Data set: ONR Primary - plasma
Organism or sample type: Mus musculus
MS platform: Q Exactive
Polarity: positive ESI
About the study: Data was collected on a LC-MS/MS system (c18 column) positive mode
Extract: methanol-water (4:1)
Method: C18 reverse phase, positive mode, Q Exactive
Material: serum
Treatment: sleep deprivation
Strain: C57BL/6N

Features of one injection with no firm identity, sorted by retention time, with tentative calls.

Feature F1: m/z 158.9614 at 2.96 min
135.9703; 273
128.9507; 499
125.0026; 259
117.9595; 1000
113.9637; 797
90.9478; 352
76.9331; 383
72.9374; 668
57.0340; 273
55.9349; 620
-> Likely inorganic or metal-containing ion. Confidence 0.80.

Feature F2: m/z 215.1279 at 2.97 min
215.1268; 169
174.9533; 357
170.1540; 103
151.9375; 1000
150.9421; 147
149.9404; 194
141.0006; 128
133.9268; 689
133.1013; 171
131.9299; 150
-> Tentative composition C11H19O4+. A better scan would help confirm this. Much of the strong signal is not assigned to this ion.

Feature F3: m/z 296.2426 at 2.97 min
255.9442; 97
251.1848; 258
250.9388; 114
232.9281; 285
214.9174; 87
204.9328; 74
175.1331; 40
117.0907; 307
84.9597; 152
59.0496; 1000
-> Ion C14H34NO5+, likely [M+NH4]+ of C14H30O5; structure open. Confidence 0.75.
Structure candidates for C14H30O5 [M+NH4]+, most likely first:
- CCOCC(C)OCC(C)OCC(C)OCC(C)O 39%
- 2-[2-[2-(2-ethoxypropoxy)propoxy]propoxy]propan-1-ol, CCOC(C)COC(C)COC(C)COC(C)CO 23%
- none of these 38%
Peaks:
- 59.0496 C3H7O+
- 117.0907 C6H13O2+
- 251.1848 C12H27O5+ loss of C2H7N

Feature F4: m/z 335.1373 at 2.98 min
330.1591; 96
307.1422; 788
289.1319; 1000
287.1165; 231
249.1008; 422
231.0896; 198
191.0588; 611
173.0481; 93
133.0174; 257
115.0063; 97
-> Likely metal adduct ion. Confidence 0.82.

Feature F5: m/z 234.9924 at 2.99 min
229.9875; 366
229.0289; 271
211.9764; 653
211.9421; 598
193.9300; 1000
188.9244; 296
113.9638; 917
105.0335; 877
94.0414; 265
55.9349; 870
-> Likely inorganic or metal-containing ion. Confidence 0.80.

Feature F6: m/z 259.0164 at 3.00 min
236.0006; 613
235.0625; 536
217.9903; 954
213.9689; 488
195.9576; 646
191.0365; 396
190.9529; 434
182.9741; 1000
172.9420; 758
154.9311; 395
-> Likely inorganic or metal-containing ion. Confidence 0.80.

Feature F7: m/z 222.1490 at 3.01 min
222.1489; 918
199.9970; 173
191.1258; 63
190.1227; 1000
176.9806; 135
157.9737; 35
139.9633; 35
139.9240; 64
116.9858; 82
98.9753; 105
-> Tentative composition C13H20NO2+. A better scan would help confirm this. Confidence 0.82.
Peaks:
- 190.1227 C12H16NO+ loss of CH4O
- 222.1489 C13H20NO2+ (precursor)

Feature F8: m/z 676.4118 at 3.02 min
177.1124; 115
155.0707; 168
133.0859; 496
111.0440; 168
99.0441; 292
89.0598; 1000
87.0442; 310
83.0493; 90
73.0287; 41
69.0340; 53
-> Tentative composition C30H62NO15+. Confidence 0.59.
Structure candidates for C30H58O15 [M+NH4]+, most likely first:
- CCOCCOCCOCCOCCOCCOC1COC2C(OCCOCCOCCOCCOCCOCCO)COC12 (in silico) 12%
- none of these 88%
Peaks:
- 69.0340 C4H5O+
- 73.0287 C3H5O2+
- 83.0493 C5H7O+
- 87.0442 C4H7O2+
- 89.0598 C4H9O2+
- 99.0441 C5H7O2+
- 111.0440 C6H7O2+
- 133.0859 C6H13O3+
- 155.0707 C8H11O3+
- 177.1124 C8H17O4+
